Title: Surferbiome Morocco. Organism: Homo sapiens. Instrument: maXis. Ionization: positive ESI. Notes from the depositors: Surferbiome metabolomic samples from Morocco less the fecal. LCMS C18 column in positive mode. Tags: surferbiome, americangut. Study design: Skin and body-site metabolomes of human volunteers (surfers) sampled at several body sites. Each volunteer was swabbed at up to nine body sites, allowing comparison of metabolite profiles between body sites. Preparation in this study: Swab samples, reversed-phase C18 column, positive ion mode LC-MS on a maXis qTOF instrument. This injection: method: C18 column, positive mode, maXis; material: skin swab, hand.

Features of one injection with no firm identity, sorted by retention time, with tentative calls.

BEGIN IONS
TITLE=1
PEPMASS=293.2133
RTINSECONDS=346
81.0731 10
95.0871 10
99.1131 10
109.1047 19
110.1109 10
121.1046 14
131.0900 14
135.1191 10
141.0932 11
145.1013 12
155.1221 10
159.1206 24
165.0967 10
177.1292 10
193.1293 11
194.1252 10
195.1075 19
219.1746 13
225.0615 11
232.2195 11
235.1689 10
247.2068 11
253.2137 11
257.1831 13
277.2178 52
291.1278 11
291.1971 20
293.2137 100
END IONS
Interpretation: Best ion formula, uncertain: C18H29O3+. Possibly formed in the source.

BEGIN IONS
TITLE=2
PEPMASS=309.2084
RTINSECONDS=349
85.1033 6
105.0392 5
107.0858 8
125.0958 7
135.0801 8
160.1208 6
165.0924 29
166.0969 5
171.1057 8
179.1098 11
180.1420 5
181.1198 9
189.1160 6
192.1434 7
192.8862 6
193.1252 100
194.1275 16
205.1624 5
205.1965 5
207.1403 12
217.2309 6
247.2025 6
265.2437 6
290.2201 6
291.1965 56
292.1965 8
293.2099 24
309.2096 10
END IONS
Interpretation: C18H29O4+; most likely C18H28O4 as [M+H]+. No structure assigned.
Annotated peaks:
  85.1033 = C6H13+
  107.0858 = C8H11+
  125.0958 = C8H13O+
  135.0801 = C9H11O+
  165.0924 = C10H13O2+
  179.1098 = C11H15O2+
  193.1252 = C12H17O2+
  205.1624 = C14H21O+
  205.1965 = C15H25+
  207.1403 = C13H19O2+
  291.1965 = C18H27O3+
  309.2096 = precursor

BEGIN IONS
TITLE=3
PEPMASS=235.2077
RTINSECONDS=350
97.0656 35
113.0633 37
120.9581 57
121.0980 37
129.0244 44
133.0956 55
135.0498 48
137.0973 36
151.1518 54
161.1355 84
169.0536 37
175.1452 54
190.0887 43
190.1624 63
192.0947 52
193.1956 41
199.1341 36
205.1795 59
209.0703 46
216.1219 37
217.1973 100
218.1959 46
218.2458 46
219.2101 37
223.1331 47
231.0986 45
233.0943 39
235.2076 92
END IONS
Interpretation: Best ion formula, uncertain: C16H27O+. Some main peaks are unassigned, so the spectrum may be mixed.

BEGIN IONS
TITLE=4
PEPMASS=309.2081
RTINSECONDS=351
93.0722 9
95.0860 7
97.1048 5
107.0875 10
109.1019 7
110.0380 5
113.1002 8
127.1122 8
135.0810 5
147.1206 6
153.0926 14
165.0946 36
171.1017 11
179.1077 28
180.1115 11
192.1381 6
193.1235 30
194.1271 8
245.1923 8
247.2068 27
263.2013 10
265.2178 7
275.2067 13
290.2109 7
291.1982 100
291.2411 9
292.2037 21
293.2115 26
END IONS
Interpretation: A weak lead: FA 18:4;O2, C18H28O4, [M+H]+.
Annotated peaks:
  93.0722 = C7H9+
  95.0860 = C7H11+
  107.0875 = C8H11+
  109.1019 = C8H13+
  127.1122 = C8H15O+
  135.0810 = C9H11O+
  153.0926 = C9H13O2+
  171.1017 = C9H15O3+
  179.1077 = C11H15O2+
  193.1235 = C12H17O2+
  245.1923 = C17H25O+
  247.2068 = C17H27O+
  263.2013 = C17H27O2+
  265.2178 = C17H29O2+
  291.1982 = C18H27O3+

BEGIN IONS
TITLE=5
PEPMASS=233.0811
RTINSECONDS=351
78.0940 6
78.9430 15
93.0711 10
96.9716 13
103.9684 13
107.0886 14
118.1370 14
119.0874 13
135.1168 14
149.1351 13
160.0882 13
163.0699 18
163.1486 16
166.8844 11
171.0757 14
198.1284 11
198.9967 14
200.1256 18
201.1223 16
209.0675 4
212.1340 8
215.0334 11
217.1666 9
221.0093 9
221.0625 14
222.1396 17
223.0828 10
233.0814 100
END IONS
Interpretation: Fragments with one fitting formula: 93.0711 C7H9+. No formula scored well. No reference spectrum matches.

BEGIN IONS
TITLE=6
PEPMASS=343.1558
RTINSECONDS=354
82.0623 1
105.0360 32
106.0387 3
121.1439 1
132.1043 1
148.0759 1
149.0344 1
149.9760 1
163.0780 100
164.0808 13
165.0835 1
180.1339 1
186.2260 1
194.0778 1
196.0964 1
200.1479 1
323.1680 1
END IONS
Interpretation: Tentatively Di(propylene glycol) dibenzoate, CC(COCC(C)OC(=O)c1ccccc1)OC(=O)c1ccccc1 (C20H22O5, [M+H]+). A better scan would help confirm this.
Annotated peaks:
  105.0360 = C7H5O+
  163.0780 = C10H11O2+
Candidates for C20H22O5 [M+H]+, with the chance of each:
  Di(propylene glycol) dibenzoate, CC(COCC(C)OC(=O)c1ccccc1)OC(=O)c1ccccc1: 59%
  2-(2-benzoyloxypropoxy)propyl benzoate, CC(COC(=O)c1ccccc1)OCC(C)OC(=O)c1ccccc1: 7%
  3-(3-benzoyloxypropoxy)propyl benzoate, O=C(OCCCOCCCOC(=O)c1ccccc1)c1ccccc1: 5%
  none of these: 29%

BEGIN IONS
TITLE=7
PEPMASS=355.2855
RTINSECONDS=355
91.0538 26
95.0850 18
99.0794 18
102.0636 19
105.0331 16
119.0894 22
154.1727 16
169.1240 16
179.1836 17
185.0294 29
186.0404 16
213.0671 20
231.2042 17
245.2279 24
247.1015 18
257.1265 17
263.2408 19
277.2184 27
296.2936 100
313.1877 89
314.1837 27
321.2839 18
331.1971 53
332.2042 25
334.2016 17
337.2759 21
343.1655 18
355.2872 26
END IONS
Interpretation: Best ion formula, uncertain: C21H39O4+. This spectrum alone may not be enough to confirm it. Some main peaks are unassigned, so the spectrum may be mixed.

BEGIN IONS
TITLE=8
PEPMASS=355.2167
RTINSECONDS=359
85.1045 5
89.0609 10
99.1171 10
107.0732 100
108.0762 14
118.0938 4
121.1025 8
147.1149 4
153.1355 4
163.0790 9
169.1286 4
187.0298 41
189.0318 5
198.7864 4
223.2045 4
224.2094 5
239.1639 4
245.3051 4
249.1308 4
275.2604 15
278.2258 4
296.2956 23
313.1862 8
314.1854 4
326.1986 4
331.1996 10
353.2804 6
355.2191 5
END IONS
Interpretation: Best ion formula, uncertain: C16H35O6S+. A better scan would help confirm this. Some main peaks are unassigned, so the spectrum may be mixed.
